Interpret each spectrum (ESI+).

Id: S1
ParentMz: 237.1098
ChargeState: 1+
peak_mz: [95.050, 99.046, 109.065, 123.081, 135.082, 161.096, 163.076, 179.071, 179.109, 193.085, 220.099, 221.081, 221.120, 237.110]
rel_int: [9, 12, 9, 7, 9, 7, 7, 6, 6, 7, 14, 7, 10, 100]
Tentative composition C11H18NaO4+. A better scan would help confirm this. Retention 1.6 min.

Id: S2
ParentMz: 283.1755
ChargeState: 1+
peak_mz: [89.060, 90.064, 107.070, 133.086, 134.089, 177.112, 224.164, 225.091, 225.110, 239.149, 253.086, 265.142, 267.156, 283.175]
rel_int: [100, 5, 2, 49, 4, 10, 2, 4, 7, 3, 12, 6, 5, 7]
[M+H]+ of C12H26O7, probably Hexaethylene glycol, OCCOCCOCCOCCOCCOCCO. Retention 1.6 min.
Assigned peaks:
  283.175 precursor
  177.112 C8H17O4+
  133.086 C6H13O3+
  89.060 C4H9O2+
Ranked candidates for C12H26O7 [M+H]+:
  0.86 Hexaethylene glycol, OCCOCCOCCOCCOCCOCCO
  0.14 other

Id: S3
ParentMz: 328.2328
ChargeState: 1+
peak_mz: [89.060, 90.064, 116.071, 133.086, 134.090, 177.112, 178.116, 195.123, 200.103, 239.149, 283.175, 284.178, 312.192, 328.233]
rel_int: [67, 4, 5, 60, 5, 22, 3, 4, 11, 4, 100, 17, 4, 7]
[M+NH4]+ of C14H30O7; best candidate, uncertain: CCOCCOCCOCCOCCOCCOCCO. Class: Organooxygen compounds. Retention 1.6 min.
Assigned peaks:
  328.233 precursor
  283.175 C12H27O7+ loss of C2H7N
  195.123 C8H19O5+
  177.112 C8H17O4+
  133.086 C6H13O3+
  89.060 C4H9O2+
Ranked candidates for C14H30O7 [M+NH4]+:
  0.61 CCOCCOCCOCCOCCOCCOCCO
  0.39 other

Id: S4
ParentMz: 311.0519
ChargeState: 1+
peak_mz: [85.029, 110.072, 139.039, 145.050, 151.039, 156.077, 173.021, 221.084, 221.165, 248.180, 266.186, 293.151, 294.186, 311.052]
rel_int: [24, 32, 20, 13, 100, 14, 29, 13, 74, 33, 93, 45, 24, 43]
Tentative composition C15H12NaO6+. Another ion of the same compound would help confirm this. Retention 1.6 min.

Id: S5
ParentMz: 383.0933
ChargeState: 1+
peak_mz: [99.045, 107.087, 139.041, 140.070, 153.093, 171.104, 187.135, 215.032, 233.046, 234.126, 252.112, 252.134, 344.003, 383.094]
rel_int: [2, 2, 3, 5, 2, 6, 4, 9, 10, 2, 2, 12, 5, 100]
Tentative composition C15H20NaO10+. A better scan would help confirm this. Retention 1.6 min.

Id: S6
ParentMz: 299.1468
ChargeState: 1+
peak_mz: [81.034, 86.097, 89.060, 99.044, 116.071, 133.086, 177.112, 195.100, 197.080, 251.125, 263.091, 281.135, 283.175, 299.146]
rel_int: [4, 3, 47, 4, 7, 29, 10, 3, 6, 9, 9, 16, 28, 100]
Tentative composition C13H24NaO6+. A better scan would help confirm this. Retention 1.7 min.
Assigned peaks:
  299.146 precursor
  251.125 C12H20NaO4+ loss of CH4O2
  197.080 C10H13O4+
  195.100 C9H16NaO3+
  177.112 C8H17O4+
  133.086 C6H13O3+
  99.044 C5H7O2+
  89.060 C4H9O2+
  81.034 C5H5O+

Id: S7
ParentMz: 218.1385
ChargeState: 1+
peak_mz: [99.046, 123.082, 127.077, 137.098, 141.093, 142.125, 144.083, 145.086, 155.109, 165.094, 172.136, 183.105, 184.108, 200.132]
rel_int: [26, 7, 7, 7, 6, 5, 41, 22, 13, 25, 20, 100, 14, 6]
Ion formula C10H20NO4+; adduct and structure open. A better scan would help confirm this. Retention 1.7 min.

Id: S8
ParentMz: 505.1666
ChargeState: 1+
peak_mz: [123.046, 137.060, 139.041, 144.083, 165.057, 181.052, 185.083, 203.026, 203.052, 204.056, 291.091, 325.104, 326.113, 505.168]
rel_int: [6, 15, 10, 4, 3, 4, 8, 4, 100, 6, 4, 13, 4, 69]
Tentatively Hovetrichoside A, COc1cc(C(CO)C(OC2OC(CO)C(O)C(O)C2O)c2ccc(O)c(OC)c2)ccc1O or a related isomer (C23H30O11, [M+Na]+). Retention 1.7 min.
Assigned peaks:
  505.168 precursor
  325.104 C17H18NaO5+
  203.052 C6H12NaO6+
  137.060 C8H9O2+
Ranked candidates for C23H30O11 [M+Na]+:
  0.62 Hovetrichoside A, COc1cc(C(CO)C(OC2OC(CO)C(O)C(O)C2O)c2ccc(O)c(OC)c2)ccc1O
  0.38 other

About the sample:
Listed for the study as a whole: Homo sapiens, environmental samples
Mass spectrometer: Orbitrap (Q-Exactive)
Preparation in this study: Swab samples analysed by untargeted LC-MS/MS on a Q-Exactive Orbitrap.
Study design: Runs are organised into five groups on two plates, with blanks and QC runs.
Material: swab
MassIVE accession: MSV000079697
